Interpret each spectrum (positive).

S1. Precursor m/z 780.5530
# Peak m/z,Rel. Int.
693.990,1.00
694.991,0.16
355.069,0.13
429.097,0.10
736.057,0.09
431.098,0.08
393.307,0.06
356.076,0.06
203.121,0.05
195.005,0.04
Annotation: Ion formula probably C44H79NO8P+. Much of the strong signal is not assigned to this ion. Eluted at 10.0 min.

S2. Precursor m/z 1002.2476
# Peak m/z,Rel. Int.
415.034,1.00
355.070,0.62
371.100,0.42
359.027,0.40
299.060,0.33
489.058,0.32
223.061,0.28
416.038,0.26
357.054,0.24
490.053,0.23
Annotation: Likely siloxane background ion. Eluted at 10.0 min.

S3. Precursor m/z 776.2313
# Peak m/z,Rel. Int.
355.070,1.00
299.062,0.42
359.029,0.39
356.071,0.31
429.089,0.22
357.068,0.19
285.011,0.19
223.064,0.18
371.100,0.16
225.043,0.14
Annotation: Likely siloxane background ion. Eluted at 10.0 min.

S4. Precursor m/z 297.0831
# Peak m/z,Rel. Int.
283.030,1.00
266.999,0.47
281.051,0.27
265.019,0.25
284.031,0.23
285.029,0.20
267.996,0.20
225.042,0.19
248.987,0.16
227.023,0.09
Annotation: Likely siloxane background ion. This scan alone may not settle the call. Eluted at 10.0 min.

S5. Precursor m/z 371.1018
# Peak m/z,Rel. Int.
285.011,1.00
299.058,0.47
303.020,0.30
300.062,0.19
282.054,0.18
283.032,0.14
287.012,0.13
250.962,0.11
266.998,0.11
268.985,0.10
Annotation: Likely siloxane background ion. Eluted at 10.0 min.

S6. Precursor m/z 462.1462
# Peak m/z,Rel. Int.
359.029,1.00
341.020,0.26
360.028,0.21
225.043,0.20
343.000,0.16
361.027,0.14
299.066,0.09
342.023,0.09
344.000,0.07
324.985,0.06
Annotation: Likely siloxane background ion. Eluted at 10.1 min.

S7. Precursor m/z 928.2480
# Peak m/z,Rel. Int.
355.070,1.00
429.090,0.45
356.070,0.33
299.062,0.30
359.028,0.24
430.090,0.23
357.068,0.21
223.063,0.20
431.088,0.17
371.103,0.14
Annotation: Likely siloxane background ion. Eluted at 10.2 min.

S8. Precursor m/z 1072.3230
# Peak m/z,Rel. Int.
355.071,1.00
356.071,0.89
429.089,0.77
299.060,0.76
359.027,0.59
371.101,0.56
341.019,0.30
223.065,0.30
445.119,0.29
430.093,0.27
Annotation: Likely siloxane background ion. Eluted at 10.2 min.

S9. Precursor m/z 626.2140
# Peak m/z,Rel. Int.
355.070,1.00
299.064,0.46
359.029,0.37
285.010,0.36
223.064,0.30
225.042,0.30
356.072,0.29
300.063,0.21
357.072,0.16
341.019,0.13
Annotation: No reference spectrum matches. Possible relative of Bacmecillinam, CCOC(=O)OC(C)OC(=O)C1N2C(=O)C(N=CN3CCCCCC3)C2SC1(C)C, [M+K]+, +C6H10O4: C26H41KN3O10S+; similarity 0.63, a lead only. Formula: undetermined. Eluted at 10.3 min.

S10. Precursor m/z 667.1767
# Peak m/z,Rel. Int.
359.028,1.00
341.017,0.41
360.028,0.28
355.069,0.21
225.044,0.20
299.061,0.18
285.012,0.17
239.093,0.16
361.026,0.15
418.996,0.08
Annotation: Likely siloxane background ion. Eluted at 10.3 min.

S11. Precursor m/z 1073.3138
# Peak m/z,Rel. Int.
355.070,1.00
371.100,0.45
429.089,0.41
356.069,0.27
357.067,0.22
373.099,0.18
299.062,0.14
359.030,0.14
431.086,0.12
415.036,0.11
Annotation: Likely siloxane background ion. Eluted at 10.3 min.

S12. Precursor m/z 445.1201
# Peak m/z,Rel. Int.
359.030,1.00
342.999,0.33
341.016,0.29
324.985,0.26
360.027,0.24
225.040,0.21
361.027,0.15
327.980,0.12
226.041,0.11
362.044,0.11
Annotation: Likely siloxane background ion. Eluted at 10.5 min.

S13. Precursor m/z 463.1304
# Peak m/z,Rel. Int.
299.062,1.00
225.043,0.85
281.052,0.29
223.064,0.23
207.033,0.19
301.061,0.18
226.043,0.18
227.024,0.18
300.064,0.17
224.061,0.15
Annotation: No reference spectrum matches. Formula: undetermined. Eluted at 10.5 min.

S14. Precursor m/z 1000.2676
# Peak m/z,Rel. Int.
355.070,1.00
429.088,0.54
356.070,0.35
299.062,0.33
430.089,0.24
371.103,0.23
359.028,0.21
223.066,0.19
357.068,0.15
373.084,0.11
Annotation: Likely siloxane background ion. Eluted at 10.6 min.

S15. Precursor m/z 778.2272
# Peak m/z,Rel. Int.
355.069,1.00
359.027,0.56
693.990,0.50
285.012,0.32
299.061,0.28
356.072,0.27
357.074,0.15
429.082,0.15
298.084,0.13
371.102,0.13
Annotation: Likely siloxane background ion. This scan alone may not settle the call. Eluted at 10.6 min.

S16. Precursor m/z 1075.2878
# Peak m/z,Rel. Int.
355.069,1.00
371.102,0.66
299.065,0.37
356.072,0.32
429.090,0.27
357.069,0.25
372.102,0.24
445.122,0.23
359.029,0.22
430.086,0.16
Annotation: Likely siloxane background ion. Eluted at 10.7 min.

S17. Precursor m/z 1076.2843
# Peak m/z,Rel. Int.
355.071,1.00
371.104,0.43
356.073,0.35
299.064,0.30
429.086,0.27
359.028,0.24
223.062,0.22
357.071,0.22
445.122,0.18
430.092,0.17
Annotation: Likely siloxane background ion. Eluted at 10.7 min.

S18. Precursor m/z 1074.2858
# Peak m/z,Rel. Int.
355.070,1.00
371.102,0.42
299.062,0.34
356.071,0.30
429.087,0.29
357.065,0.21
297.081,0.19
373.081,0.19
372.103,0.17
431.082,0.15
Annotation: Likely siloxane background ion. Eluted at 10.7 min.

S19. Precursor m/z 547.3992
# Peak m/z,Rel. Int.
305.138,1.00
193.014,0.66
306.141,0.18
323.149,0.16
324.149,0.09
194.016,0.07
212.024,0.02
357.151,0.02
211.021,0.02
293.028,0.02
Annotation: Likely formula C33H54O6 ([M+H]+, ion C33H55O6+). This scan alone may not settle the call. Eluted at 10.8 min.
Chance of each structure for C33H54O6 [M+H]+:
Tris(2-ethylhexyl)trimellitate, CCCCC(CC)COC(=O)c1ccc(C(=O)OCC(CC)CCCC)c(C(=O)OCC(CC)CCCC)c1, p=0.39
trioctyl benzene-1,2,4-tricarboxylate, CCCCCCCCOC(=O)c1ccc(C(=O)OCCCCCCCC)c(C(=O)OCCCCCCCC)c1, p=0.28
trioctan-2-yl benzene-1,2,4-tricarboxylate, CCCCCCC(C)OC(=O)c1ccc(C(=O)OC(C)CCCCCC)c(C(=O)OC(C)CCCCCC)c1, p=0.03
none of these, p=0.30
Fragment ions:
323.149 = C17H23O6+
305.138 = C17H21O5+

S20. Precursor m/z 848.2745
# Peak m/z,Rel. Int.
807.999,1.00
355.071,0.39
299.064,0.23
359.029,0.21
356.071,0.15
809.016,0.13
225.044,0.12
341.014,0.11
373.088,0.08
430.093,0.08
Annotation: Likely siloxane background ion. Eluted at 10.9 min.

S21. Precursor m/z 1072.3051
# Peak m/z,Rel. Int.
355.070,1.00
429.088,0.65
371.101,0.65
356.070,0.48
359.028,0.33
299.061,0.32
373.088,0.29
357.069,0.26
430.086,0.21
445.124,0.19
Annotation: Likely siloxane background ion. Eluted at 10.9 min.

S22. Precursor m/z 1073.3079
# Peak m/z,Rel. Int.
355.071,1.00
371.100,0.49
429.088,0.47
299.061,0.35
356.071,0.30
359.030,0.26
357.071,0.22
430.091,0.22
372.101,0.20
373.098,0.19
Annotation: Likely siloxane background ion. Eluted at 10.9 min.

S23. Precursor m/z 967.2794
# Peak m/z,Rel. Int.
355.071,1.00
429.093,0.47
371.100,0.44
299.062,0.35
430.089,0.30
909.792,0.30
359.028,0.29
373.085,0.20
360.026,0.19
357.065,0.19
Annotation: Likely siloxane background ion. Eluted at 11.0 min.

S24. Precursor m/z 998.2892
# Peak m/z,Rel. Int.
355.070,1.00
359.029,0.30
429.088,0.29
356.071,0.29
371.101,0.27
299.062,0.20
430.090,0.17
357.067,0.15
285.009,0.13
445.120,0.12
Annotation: Likely siloxane background ion. Eluted at 11.0 min.

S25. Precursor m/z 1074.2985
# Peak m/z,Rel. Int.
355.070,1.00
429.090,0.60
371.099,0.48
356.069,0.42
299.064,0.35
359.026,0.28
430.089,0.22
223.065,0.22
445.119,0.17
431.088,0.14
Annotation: Likely siloxane background ion. Eluted at 11.0 min.

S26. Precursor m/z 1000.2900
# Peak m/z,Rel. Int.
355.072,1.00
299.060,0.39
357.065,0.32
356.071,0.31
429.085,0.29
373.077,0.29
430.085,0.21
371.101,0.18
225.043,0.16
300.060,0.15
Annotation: Likely siloxane background ion. This scan alone may not settle the call. Eluted at 11.0 min.

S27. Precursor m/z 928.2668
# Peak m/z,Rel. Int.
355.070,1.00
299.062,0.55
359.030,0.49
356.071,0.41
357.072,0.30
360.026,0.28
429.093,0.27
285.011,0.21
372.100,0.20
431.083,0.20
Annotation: Likely siloxane background ion. Eluted at 11.1 min.

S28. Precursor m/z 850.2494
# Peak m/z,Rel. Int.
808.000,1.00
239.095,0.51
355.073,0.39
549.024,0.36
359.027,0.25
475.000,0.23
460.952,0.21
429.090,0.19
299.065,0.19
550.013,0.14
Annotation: Likely siloxane background ion. This scan alone may not settle the call. Eluted at 11.1 min.

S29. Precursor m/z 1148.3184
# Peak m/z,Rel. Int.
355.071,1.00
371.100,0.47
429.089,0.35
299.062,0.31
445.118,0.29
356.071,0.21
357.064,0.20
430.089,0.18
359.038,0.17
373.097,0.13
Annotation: Likely siloxane background ion. Eluted at 11.3 min.

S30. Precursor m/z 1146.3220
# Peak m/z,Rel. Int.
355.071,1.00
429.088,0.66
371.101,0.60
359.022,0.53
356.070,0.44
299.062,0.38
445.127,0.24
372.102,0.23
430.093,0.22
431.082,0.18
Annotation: Likely siloxane background ion. Eluted at 11.3 min.

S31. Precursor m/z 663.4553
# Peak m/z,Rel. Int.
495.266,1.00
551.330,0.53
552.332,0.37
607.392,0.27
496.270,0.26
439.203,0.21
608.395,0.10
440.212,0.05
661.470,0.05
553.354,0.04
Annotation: Likely Tris(2,4-di-tert-butylphenyl)phosphate, CC(C)(C)c1ccc(OP(=O)(Oc2ccc(C(C)(C)C)cc2C(C)(C)C)Oc2ccc(C(C)(C)C)cc2C(C)(C)C)c(C(C)(C)C)c1 (C42H63O4P, [M+H]+). Class: Organic phosphoric acids and derivatives. Eluted at 11.3 min.
Chance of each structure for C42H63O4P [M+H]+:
Tris(2,4-di-tert-butylphenyl)phosphate, CC(C)(C)c1ccc(OP(=O)(Oc2ccc(C(C)(C)C)cc2C(C)(C)C)Oc2ccc(C(C)(C)C)cc2C(C)(C)C)c(C(C)(C)C)c1, p=0.82
none of these, p=0.18
Fragment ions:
607.392 = C38H56O4P+ (loss of C4H8)
551.330 = C34H48O4P+
495.266 = C30H40O4P+
439.203 = C26H32O4P+

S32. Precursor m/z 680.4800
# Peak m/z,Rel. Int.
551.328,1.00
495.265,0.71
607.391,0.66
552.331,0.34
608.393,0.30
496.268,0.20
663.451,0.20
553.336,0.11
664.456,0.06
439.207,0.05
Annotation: Likely Tris(2,4-di-tert-butylphenyl)phosphate, CC(C)(C)c1ccc(OP(=O)(Oc2ccc(C(C)(C)C)cc2C(C)(C)C)Oc2ccc(C(C)(C)C)cc2C(C)(C)C)c(C(C)(C)C)c1 (C42H63O4P, [M+NH4]+). Class: Organic phosphoric acids and derivatives. Eluted at 11.4 min.
Chance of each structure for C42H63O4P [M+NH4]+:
Tris(2,4-di-tert-butylphenyl)phosphate, CC(C)(C)c1ccc(OP(=O)(Oc2ccc(C(C)(C)C)cc2C(C)(C)C)Oc2ccc(C(C)(C)C)cc2C(C)(C)C)c(C(C)(C)C)c1, p=0.80
none of these, p=0.20
Fragment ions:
663.451 = C42H64O4P+ (loss of NH3)
607.391 = C38H56O4P+ (loss of C4H11N)
551.328 = C34H48O4P+
495.265 = C30H40O4P+

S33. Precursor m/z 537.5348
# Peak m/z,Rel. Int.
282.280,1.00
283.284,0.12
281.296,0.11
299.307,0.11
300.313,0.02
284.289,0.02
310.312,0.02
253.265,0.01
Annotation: [M+H]+ of C34H68N2O2; a weak lead is N-[2-(hexadecanoylamino)ethyl]hexadecanamide, CCCCCCCCCCCCCCCC(=O)NCCNC(=O)CCCCCCCCCCCCCCC or something close to it. Class: Fatty Acyls. Eluted at 11.4 min.
Chance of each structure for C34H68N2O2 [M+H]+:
N-[2-(hexadecanoylamino)ethyl]hexadecanamide, CCCCCCCCCCCCCCCC(=O)NCCNC(=O)CCCCCCCCCCCCCCC, p=0.68
none of these, p=0.32
Fragment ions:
282.280 = C18H36NO+
281.296 = C18H37N2+

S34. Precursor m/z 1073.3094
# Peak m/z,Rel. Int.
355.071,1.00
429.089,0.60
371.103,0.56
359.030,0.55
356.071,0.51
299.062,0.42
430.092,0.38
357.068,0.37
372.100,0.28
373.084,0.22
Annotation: Likely siloxane background ion. Eluted at 11.4 min.

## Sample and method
Mass spectrometer: maXis
Study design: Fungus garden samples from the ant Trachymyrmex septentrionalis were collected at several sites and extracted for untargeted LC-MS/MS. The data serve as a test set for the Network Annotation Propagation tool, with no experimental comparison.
Run type: blank
Method: C18 reversed phase, ESI, maXis Q-TOF
Data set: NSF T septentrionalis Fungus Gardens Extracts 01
